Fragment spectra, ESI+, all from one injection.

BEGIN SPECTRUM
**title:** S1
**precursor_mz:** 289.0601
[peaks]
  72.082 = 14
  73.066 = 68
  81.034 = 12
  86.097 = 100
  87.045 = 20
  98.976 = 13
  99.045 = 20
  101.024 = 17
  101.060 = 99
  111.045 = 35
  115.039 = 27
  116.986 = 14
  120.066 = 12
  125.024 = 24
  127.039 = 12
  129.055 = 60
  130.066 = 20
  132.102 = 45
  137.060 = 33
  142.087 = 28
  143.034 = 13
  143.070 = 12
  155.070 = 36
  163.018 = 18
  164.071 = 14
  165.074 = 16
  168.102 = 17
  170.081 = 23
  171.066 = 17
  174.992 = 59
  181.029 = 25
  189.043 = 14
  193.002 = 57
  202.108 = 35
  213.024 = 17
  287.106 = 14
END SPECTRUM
Small ions: 130.066 C9H8N+, 129.055 C6H9O3+, 125.024 C6H5O3+, 120.066 C4H10NO3+, 115.039 C5H7O3+, 111.045 C6H7O2+, 101.060 C5H9O2+, 101.024 C4H5O3+, 99.045 C5H7O2+, 87.045 C4H7O2+, 86.097 C5H12N+, 81.034 C5H5O+, 73.066 C4H9O+, 72.082 C4H10N+. Ranked ion formulas (unconfirmed): C9H13N4O5S+ (90% of fragment height). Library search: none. Observed at 2.9 min.

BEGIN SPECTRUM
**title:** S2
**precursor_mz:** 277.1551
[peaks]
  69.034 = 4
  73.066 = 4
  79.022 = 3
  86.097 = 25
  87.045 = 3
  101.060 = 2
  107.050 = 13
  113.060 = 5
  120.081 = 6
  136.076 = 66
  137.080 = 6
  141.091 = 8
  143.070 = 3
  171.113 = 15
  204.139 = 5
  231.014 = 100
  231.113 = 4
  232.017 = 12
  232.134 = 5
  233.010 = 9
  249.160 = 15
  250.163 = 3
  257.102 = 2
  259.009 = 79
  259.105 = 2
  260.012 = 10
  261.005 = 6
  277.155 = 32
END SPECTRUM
Likely formula C15H20N2O3 ([M+H]+, ion C15H21N2O3+). Some main peaks are unassigned, so the spectrum may be mixed. Observed at 2.9 min.

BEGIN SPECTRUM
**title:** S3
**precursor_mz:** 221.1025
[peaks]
  59.050 = 30 = C3H7O+
  73.066 = 14 = C4H9O+
  87.045 = 4 = C4H7O2+
  87.081 = 100 = C5H11O+
  88.085 = 5
  89.024 = 7 = C3H5O3+
  90.056 = 4
  101.060 = 13 = C5H9O2+
  105.038 = 11
  105.092 = 29 = C5H13O2+
  107.050 = 5 = C7H7O+
  114.055 = 12
  120.081 = 9
  121.029 = 7 = C7H5O2+
  129.055 = 30 = C6H9O3+ loss of C3H8O3
  130.066 = 4
  134.957 = 15
  137.955 = 9
  150.951 = 14
  151.039 = 4 = C8H7O3+ loss of CH10O3
  152.952 = 8
  152.967 = 9
  154.967 = 9
  155.965 = 9
  157.050 = 4 = C7H9O4+ loss of C2H8O2
  168.962 = 6
  174.058 = 9
  175.060 = 29 = C7H11O5+ loss of C2H6O
  176.071 = 23
  178.946 = 10
  181.944 = 4
  196.957 = 11
  199.955 = 11
  205.159 = 31
  206.162 = 6
  219.175 = 37
END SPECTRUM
Best ion formula, uncertain: C9H17O6+. Another ion of the same compound would help confirm this. (p = 0.51). Observed at 2.9 min.

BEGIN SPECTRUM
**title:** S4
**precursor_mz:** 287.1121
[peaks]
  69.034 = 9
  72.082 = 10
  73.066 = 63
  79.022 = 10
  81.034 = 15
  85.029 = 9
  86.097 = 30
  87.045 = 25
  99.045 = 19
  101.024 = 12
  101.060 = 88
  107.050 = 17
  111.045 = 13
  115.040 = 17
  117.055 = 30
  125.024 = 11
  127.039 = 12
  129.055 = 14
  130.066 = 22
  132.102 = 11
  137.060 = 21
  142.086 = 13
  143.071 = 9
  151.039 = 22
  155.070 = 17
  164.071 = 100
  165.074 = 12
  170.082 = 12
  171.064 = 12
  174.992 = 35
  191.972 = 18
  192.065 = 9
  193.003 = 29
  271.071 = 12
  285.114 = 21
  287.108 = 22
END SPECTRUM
Neutral losses: C5H8O4 to 155.070, C6H12O6 to 107.050. Small ions: 143.071 C7H11O3+, 130.066 C9H8N+, 129.055 C6H9O3+, 127.039 C6H7O3+, 125.024 C6H5O3+, 117.055 C5H9O3+, 115.040 C5H7O3+, 111.045 C6H7O2+, 107.050 C7H7O+, 101.060 C5H9O2+, 101.024 C4H5O3+, 99.045 C5H7O2+, 87.045 C4H7O2+, 86.097 C5H12N+, 85.029 C4H5O2+, 81.034 C5H5O+, 73.066 C4H9O+, 72.082 C4H10N+, 69.034 C4H5O+. No formula scored well. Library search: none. Observed at 2.9 min.

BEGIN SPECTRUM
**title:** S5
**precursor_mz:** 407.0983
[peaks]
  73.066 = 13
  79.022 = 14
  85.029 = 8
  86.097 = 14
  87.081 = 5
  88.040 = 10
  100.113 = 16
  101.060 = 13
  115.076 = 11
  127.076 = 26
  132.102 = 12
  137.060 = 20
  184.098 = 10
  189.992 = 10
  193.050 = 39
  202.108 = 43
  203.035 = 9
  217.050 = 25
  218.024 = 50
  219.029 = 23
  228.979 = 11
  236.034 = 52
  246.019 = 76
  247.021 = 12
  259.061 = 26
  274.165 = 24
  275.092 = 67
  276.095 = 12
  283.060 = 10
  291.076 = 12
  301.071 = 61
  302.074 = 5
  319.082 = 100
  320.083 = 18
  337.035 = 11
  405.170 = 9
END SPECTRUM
Small ions: 127.076 C7H11O2+, 101.060 C5H9O2+, 100.113 C6H14N+, 88.040 C3H6NO2+, 86.097 C5H12N+, 85.029 C4H5O2+, 73.066 C4H9O+. Ranked ion formulas (unconfirmed): C20H15N4O6+ (89% of fragment height). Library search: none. Observed at 3.0 min.

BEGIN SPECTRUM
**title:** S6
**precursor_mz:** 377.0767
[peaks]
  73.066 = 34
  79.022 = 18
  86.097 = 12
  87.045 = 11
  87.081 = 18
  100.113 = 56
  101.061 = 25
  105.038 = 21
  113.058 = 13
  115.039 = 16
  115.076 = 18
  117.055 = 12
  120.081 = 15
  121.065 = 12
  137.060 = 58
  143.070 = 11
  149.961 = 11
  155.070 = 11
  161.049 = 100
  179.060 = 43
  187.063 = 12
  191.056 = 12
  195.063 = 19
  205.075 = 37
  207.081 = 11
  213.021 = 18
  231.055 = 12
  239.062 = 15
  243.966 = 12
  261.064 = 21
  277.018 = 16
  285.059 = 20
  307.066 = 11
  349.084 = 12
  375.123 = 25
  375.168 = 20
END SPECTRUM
Neutral losses: CO to 349.084. Small ions: 120.081 C8H10N+, 117.055 C5H9O3+, 115.039 C5H7O3+, 101.061 C5H9O2+, 100.113 C6H14N+, 87.081 C5H11O+, 87.045 C4H7O2+, 86.097 C5H12N+, 73.066 C4H9O+. No formula scored well. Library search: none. Observed at 3.0 min.

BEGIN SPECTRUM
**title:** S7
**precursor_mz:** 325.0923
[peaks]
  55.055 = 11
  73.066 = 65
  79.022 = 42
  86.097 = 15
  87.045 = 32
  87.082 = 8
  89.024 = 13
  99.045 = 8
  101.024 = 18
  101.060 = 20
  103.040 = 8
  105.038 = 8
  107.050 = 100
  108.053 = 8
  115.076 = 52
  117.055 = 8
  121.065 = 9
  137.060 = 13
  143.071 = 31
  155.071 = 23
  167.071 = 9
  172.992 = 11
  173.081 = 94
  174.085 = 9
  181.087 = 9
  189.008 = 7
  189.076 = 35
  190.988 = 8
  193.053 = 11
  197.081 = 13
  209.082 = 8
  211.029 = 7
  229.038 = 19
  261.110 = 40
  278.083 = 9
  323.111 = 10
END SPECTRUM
Small ions: 117.055 C5H9O3+, 115.076 C6H11O2+, 107.050 C7H7O+, 103.040 C4H7O3+, 101.060 C5H9O2+, 101.024 C4H5O3+, 99.045 C5H7O2+, 89.024 C3H5O3+, 87.082 C5H11O+, 87.045 C4H7O2+, 86.097 C5H12N+, 73.066 C4H9O+. No formula scored well. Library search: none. Observed at 3.0 min.

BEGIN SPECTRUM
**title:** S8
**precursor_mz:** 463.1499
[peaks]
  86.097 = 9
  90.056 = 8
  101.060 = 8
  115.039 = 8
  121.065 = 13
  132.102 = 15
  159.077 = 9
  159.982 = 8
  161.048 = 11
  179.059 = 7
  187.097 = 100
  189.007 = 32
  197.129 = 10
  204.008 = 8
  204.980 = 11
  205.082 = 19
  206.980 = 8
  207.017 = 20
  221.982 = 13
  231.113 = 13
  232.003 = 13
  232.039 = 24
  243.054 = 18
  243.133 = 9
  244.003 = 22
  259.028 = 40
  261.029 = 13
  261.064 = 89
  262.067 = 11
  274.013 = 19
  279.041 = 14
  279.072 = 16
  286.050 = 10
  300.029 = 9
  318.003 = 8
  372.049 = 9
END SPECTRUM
Small ions: 159.077 C6H11N2O3+, 132.102 C6H14NO2+, 115.039 C5H7O3+, 101.060 C5H9O2+, 90.056 C3H8NO2+, 86.097 C5H12N+. Ranked ion formulas (unconfirmed): C17H27N4O9S+ (100% of fragment height). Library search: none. Observed at 3.0 min.

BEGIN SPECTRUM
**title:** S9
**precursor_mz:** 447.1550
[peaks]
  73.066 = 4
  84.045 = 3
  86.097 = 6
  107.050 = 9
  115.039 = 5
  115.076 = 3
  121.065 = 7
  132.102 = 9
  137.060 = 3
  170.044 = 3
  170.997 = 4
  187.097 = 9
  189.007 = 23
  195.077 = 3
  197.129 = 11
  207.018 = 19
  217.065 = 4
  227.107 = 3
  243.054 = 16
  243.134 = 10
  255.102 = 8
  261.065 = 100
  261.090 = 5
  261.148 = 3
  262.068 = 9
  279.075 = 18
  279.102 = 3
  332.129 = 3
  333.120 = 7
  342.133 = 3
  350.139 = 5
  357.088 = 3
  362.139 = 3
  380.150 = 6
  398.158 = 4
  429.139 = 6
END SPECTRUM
Small ions: 107.050 C7H7O+, 86.097 C5H12N+. Ranked ion formulas (unconfirmed): C25H23N2O6+ (89% of fragment height). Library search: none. Observed at 3.0 min.

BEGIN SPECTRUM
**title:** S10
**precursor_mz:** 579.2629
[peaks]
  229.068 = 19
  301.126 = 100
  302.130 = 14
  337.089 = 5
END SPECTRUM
No formula scored well. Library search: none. Observed at 3.0 min.

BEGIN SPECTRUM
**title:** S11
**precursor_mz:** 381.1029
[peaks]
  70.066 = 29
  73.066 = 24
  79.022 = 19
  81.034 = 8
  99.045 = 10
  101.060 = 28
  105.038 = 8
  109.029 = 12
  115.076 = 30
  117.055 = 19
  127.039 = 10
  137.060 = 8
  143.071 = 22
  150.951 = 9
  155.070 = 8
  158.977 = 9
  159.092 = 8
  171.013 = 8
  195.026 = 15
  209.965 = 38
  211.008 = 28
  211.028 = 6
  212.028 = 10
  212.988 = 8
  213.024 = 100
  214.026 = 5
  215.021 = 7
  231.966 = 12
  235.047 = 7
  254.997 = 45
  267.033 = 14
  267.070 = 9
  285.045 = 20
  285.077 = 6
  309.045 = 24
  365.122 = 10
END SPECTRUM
Small ions: 159.092 C10H11N2+, 117.055 C5H9O3+, 115.076 C6H11O2+, 109.029 C6H5O2+, 101.060 C5H9O2+, 99.045 C5H7O2+, 81.034 C5H5O+, 73.066 C4H9O+, 70.066 C4H8N+. No formula scored well. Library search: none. Observed at 3.0 min.

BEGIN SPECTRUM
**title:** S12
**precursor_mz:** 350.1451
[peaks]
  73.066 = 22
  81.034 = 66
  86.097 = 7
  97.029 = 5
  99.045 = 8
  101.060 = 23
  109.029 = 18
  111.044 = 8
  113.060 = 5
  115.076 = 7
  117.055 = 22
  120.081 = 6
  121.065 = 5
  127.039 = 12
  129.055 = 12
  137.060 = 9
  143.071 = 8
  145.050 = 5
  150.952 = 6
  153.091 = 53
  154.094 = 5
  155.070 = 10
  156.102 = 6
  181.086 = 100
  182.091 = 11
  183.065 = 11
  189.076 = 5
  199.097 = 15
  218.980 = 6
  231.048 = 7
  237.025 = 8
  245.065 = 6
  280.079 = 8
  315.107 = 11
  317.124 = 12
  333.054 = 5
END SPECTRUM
Ranked ion formulas (unconfirmed): C14H24NO9+ (96% of fragment height). If C14H24NO9+: fragment formulas: 315.107 C14H19O8+, 245.065 C10H13O7+, 237.025 C7H9O9+, 199.097 C10H15O4+, 189.076 C8H13O5+, 183.065 C9H11O4+, 181.086 C10H13O3+, 156.102 C8H14NO2+, 155.070 C8H11O3+, 153.091 C9H13O2+, 145.050 C6H9O4+, 143.071 C7H11O3+, 137.060 C8H9O2+, 129.055 C6H9O3+, 127.039 C6H7O3+, 117.055 C5H9O3+, 115.076 C6H11O2+, 113.060 C6H9O2+, 111.044 C6H7O2+, 109.029 C6H5O2+, 101.060 C5H9O2+, 99.045 C5H7O2+, 97.029 C5H5O2+, 81.034 C5H5O+, 73.066 C4H9O+. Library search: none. Observed at 3.0 min.

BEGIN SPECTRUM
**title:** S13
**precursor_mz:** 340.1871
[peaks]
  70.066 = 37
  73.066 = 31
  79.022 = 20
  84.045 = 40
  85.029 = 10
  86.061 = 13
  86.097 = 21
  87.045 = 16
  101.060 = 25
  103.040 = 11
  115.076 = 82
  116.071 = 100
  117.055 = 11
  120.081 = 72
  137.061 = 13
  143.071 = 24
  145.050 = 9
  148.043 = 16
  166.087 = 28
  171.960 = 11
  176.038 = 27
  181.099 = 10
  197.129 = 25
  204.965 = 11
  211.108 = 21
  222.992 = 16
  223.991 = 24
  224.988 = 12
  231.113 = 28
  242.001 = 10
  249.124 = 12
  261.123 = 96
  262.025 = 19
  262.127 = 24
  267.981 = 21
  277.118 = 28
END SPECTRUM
Neutral losses: C3H9NO2 to 249.124. Small ions: 143.071 C7H11O3+, 120.081 C8H10N+, 117.055 C5H9O3+, 116.071 C5H10NO2+, 115.076 C6H11O2+, 103.040 C4H7O3+, 101.060 C5H9O2+, 87.045 C4H7O2+, 86.097 C5H12N+, 86.061 C4H8NO+, 85.029 C4H5O2+, 84.045 C4H6NO+, 73.066 C4H9O+, 70.066 C4H8N+. Ranked ion formulas (unconfirmed): C16H26N3O5+ (84% of fragment height). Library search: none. Observed at 3.1 min.

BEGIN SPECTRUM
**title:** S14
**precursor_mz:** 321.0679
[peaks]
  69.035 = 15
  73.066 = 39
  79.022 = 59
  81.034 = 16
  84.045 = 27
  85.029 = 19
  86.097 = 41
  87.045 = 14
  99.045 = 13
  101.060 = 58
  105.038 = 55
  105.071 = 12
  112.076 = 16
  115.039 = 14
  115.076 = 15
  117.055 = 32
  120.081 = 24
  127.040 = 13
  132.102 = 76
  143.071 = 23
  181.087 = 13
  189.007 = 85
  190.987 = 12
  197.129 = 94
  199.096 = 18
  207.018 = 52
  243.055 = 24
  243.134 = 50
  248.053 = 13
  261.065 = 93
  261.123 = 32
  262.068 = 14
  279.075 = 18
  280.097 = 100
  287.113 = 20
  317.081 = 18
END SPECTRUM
Small ions: 120.081 C8H10N+, 117.055 C5H9O3+, 115.076 C6H11O2+, 115.039 C5H7O3+, 112.076 C6H10NO+, 105.071 C8H9+, 101.060 C5H9O2+, 99.045 C5H7O2+, 87.045 C4H7O2+, 86.097 C5H12N+, 85.029 C4H5O2+, 84.045 C4H6NO+, 81.034 C5H5O+, 73.066 C4H9O+. No formula scored well. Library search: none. Observed at 3.1 min.

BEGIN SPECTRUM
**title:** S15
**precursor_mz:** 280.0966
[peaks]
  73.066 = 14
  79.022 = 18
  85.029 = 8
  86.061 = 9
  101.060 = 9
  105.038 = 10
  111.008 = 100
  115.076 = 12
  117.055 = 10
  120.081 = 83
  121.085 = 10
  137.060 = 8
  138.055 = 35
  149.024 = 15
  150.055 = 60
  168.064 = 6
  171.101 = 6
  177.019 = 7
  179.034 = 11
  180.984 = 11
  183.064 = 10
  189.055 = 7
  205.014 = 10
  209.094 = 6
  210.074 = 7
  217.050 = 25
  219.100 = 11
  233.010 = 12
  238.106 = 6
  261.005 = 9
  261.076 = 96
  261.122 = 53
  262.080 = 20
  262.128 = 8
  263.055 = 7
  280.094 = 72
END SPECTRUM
Small ions: 120.081 C8H10N+, 117.055 C5H9O3+, 115.076 C6H11O2+, 111.008 C5H3O3+, 101.060 C5H9O2+, 86.061 C4H8NO+, 85.029 C4H5O2+, 73.066 C4H9O+. No formula scored well. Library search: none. Observed at 3.1 min.

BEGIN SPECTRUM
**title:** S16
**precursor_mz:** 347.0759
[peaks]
  73.066 = 3
  85.040 = 12
  86.097 = 4
  101.060 = 5 = C5H9O2+
  105.038 = 15
  107.050 = 4
  115.076 = 6
  121.065 = 58
  122.069 = 6
  167.034 = 3
  209.043 = 5
  231.048 = 7
  233.046 = 10 = C12H9O5+
  241.068 = 2
  245.007 = 3
  245.045 = 4
  255.084 = 2
  263.019 = 19 = C12H7O7+ loss of C5H8O
  273.039 = 15 = C14H9O6+ loss of C3H6O2
  274.045 = 4
  280.098 = 3
  281.100 = 17
  282.103 = 5
  285.040 = 100 = C15H9O6+ loss of C2H6O2
  286.043 = 20
  287.045 = 3
  293.102 = 3
  303.050 = 92 = C15H11O7+ loss of C2H4O
  304.054 = 16
  304.114 = 6
  305.055 = 2
  317.081 = 7
  335.091 = 5
  345.101 = 13
  345.153 = 3
  347.077 = 16 = C17H15O8+ precursor
END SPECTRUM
Likely formula C17H14O8 ([M+H]+, ion C17H15O8+). (p = 0.84). Observed at 3.1 min.

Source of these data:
Source: Fusarium fujikuroi
MS platform: Q Exactive
Study design: Fusarium fujikuroi was grown in high- or low-nitrogen ICI medium, with or without conditioned medium from Ralstonia solanacearum GMI1000 or its ralsolamycin-deficient ΔrmyA mutant. The study asks how the bacterial lipopeptide ralsolamycin changes fungal secondary metabolite production.
Sample metadata: material: culture extract; medium: low-nitrogen ICI medium (6 mM NH4NO3); treatment: conditioned medium of R. solanacearum GMI1000 (ralsolamycin producer)
Dataset: Fusarium
MassIVE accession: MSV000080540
